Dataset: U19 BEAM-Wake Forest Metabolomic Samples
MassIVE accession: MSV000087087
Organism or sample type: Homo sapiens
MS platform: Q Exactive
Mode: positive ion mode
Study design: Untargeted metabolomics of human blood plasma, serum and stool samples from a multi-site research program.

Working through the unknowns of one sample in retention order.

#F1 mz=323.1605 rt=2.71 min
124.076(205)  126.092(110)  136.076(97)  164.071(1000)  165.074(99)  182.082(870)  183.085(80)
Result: Best ion formula, uncertain: C16H23N2O5+.
Fragment ions: 124.076 = C7H10NO+ | 126.092 = C7H12NO+ | 136.076 = C8H10NO+ | 164.071 = C9H10NO2+ | 182.082 = C9H12NO3+

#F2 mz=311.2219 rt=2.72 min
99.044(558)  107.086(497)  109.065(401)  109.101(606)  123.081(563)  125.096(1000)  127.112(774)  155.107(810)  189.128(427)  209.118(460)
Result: Small ions: 155.107 C9H15O2+, 127.112 C8H15O+, 125.096 C8H13O+, 123.081 C8H11O+, 109.101 C8H13+, 109.065 C7H9O+, 107.086 C8H11+, 99.044 C5H7O2+.

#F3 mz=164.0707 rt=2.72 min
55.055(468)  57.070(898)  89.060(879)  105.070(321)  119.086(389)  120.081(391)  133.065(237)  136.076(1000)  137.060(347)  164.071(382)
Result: Composition C9H10NO2+; not identified further.

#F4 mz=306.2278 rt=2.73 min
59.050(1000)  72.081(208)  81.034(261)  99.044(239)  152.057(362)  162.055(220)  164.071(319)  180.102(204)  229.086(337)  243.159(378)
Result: Composition C15H32NO5+; not identified further. This scan alone may not settle the call.
Fragment ions: 59.050 = C3H7O+ | 81.034 = C5H5O+ | 99.044 = C5H7O2+ | 243.159 = C13H23O4+

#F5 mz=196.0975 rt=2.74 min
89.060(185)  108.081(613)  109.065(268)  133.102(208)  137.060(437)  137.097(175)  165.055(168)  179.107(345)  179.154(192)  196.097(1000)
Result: Ion C10H14NO3+, likely [M+H]+ of C10H13NO3; structure open.
Fragment ions: 89.060 = C4H9O2+ | 108.081 = C7H10N+ | 109.065 = C7H9O+ | 137.060 = C8H9O2+ | 137.097 = C9H13O+ | 165.055 = C9H9O3+ | 196.097 = C10H14NO3+ (precursor)

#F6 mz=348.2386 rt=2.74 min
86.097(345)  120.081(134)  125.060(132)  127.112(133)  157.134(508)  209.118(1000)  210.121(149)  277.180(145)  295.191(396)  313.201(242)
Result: Composition C17H34NO6+; not identified further. Some main peaks are unassigned, so the spectrum may be mixed.

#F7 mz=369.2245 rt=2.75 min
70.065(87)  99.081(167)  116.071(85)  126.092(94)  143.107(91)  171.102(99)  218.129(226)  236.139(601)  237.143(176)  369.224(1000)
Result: Small ions: 171.102 C9H15O3+, 143.107 C8H15O2+, 126.092 C7H12NO+, 116.071 C5H10NO2+, 99.081 C6H11O+, 70.065 C4H8N+.

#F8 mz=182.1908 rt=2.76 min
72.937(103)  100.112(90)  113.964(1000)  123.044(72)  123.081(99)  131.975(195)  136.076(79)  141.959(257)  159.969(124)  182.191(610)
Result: Best ion formula, uncertain: C12H24N+. Some main peaks are unassigned, so the spectrum may be mixed.

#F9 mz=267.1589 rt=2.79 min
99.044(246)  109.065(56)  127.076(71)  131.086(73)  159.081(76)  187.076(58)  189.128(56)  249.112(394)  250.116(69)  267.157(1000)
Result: Small ions: 131.086 C10H11+, 127.076 C7H11O2+, 109.065 C7H9O+, 99.044 C5H7O2+.

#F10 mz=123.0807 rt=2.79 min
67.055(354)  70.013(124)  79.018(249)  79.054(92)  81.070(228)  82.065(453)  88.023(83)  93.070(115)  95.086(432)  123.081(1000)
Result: Ion C8H11O+, likely [M+H]+ of C8H10O; structure open.
Fragment ions: 67.055 = C5H7+ | 79.018 = C5H3O+ | 79.054 = C6H7+ | 81.070 = C6H9+ | 93.070 = C7H9+ | 95.086 = C7H11+ | 123.081 = C8H11O+ (precursor)

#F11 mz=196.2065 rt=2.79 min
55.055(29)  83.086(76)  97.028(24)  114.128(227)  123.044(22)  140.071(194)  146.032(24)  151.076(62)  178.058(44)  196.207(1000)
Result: Best ion formula, uncertain: C13H26N+. This scan alone may not settle the call.

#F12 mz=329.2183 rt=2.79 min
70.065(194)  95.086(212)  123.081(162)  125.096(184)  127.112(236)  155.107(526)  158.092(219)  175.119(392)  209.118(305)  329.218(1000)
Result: Ion C15H29N4O4+, likely [M+H]+ of C15H28N4O4; structure open. Class: Carboxylic acids and derivatives. This scan alone may not settle the call.
Fragment ions: 70.065 = C4H8N+ | 95.086 = C7H11+ | 123.081 = C8H11O+ | 125.096 = C8H13O+ | 127.112 = C8H15O+ | 155.107 = C9H15O2+ | 158.092 = C6H12N3O2+ | 175.119 = C6H15N4O2+ | 209.118 = C12H17O3+ | 329.218 = C15H29N4O4+ (precursor)

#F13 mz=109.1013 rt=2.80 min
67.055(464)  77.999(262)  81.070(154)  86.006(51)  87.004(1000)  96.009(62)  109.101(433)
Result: Composition C8H13+; not identified further. This scan alone may not settle the call. Some main peaks are unassigned, so the spectrum may be mixed.

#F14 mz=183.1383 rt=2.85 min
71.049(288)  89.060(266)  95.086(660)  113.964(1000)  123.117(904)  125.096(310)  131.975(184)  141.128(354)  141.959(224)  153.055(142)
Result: Ion C11H19O2+, likely [M+H]+ of C11H18O2; structure open.
Fragment ions: 71.049 = C4H7O+ | 95.086 = C7H11+ | 123.117 = C9H15+ | 125.096 = C8H13O+ | 141.128 = C9H17O+

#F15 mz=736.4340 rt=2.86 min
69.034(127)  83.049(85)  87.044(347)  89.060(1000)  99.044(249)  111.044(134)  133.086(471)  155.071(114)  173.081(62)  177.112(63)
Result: Ion C32H66NO17+, likely [M+NH4]+ of C32H62O17; structure open.
Fragment ions: 69.034 = C4H5O+ | 83.049 = C5H7O+ | 87.044 = C4H7O2+ | 89.060 = C4H9O2+ | 99.044 = C5H7O2+ | 111.044 = C6H7O2+ | 133.086 = C6H13O3+ | 155.071 = C8H11O3+ | 173.081 = C8H13O4+ | 177.112 = C8H17O4+
Structure candidates for C32H62O17 [M+NH4]+, most likely first: 12% OCCOCCOCCOCCOCCOCCOCCOC1COC2C(OCCOCCOCCOCCOCCOCCO)COC12 (in silico) | 88% something else
